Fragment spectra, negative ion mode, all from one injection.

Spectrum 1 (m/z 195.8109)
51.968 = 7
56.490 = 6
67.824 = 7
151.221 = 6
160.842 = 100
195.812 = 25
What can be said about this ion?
Likely inorganic or metal-containing ion. This scan alone may not settle the call. Confidence 0.76. RT 7.9 min. Collision energy 77.

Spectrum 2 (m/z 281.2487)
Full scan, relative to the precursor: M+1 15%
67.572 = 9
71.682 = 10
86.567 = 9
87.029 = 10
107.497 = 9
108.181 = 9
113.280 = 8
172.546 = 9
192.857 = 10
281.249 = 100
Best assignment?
Ion formula C18H33O2-; adduct and structure open. This scan alone may not settle the call. RT 7.9 min. Collision energy 77.

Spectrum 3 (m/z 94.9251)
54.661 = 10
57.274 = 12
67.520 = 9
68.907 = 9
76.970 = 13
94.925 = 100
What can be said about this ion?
Likely inorganic or metal-containing ion. This scan alone may not settle the call. Confidence 0.78. RT 7.8 min. Collision energy 77.

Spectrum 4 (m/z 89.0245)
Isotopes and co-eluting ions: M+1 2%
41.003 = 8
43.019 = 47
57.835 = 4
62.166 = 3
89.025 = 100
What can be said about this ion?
Losses from the precursor: CH2O2 to 43.019. Ion formula C3H5O3-; adduct and structure open. Confidence 1.00. RT 7.9 min. Collision energy 77.

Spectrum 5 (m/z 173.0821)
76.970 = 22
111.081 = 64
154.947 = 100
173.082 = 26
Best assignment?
Ion C8H13O4-, likely [M-H]- of C8H14O4; structure open. The spectrum may be mixed. RT 7.9 min. Collision energy 77.

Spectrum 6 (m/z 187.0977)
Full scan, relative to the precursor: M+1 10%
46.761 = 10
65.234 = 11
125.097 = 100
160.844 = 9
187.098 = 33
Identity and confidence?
[M-H]- of C9H16O4; best candidate, uncertain: Azelaic acid, O=C(O)CCCCCCCC(=O)O. This scan alone may not settle the call. Confidence 0.57. RT 7.9 min. Collision energy 77.
Chance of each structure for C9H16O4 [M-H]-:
- 0.57 Azelaic acid, O=C(O)CCCCCCCC(=O)O
- 0.43 something else

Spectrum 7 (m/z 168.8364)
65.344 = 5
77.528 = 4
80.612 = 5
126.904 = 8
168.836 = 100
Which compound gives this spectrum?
Likely inorganic or metal-containing ion. This scan alone may not settle the call. Confidence 0.77. RT 7.9 min. Collision energy 77.

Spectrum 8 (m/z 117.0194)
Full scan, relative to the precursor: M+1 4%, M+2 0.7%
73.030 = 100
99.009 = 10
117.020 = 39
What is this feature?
Losses from the precursor: H2O to 99.009, CO2 to 73.030. Tentatively Succinic acid, O=C(O)CCC(=O)O or a related isomer (C4H6O4, [M-H]-). Confidence 0.62. RT 7.9 min. Collision energy 77.
Chance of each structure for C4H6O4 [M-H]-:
- 0.47 Succinic acid, O=C(O)CCC(=O)O
- 0.53 something else

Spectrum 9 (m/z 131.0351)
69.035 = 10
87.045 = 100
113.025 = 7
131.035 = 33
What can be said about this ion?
Losses from the precursor: CO2 to 87.045. Peaks explained: 87.045 C4H7O2-, 69.035 C4H5O-. [M-H]- of C5H8O4; best candidate, uncertain: Glutaric acid, O=C(O)CCCC(=O)O. Confidence 0.53. The spectrum may be mixed. RT 7.9 min. Collision energy 77.
Chance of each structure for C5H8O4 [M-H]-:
- 0.53 Glutaric acid, O=C(O)CCCC(=O)O
- 0.04 Methylsuccinic acid, CC(CC(=O)O)C(=O)O
- 0.03 2-hydroxy-2-methyl-3-oxobutanoic acid, CC(=O)C(C)(O)C(=O)O
- 0.40 something else

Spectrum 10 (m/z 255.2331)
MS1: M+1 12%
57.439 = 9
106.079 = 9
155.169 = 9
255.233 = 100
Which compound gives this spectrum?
Ion formula C16H31O2-; adduct and structure open. This scan alone may not settle the call. RT 7.8 min. Collision energy 77.

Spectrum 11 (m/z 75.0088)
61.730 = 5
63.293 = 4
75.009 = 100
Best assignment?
Ion formula C2H3O3-; adduct and structure open. This scan alone may not settle the call. RT 7.9 min. Collision energy 77.

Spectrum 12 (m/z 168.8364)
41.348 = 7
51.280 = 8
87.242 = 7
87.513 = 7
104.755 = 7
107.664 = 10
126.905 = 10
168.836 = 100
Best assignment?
Likely inorganic or metal-containing ion. This scan alone may not settle the call. Confidence 0.77. RT 7.9 min. Collision energy 77.

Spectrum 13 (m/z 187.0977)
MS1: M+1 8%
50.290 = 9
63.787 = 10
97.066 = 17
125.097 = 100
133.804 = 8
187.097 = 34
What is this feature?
Fragment formulas: 125.097 C8H13O-, 97.066 C6H9O-. Azelaic acid, O=C(O)CCCCCCCC(=O)O; C9H16O4, [M-H]-. No standard was run. Class: Fatty Acyls. Confidence 0.91. RT 7.8 min. Collision energy 77.
Chance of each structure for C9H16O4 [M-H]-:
- 0.91 Azelaic acid, O=C(O)CCCCCCCC(=O)O
- 0.09 something else

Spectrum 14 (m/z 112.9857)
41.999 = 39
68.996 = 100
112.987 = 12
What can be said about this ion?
Losses from the precursor: CO2 to 68.996. [M-H]- of C2HF3O2; best candidate, uncertain: Trifluoroacetic acid, O=C(O)C(F)(F)F. Class: Carboxylic acids and derivatives. Confidence 0.63. RT 7.9 min. Collision energy 77.
Chance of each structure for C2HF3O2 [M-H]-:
- 0.63 Trifluoroacetic acid, O=C(O)C(F)(F)F
- 0.37 something else

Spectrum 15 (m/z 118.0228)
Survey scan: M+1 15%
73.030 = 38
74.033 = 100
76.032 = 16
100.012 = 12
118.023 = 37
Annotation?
Losses from the precursor: H2O to 100.012, CO2 to 74.033. Ion formula C4H5O4-; adduct and structure open. What was isolated is the M+1 isotope of that ion. RT 7.8 min. Collision energy 77.

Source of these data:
MS platform: Thermo Orbitrap Exploris 240
Run type: pooled QC
Run details: material: Bacterial cells
Title: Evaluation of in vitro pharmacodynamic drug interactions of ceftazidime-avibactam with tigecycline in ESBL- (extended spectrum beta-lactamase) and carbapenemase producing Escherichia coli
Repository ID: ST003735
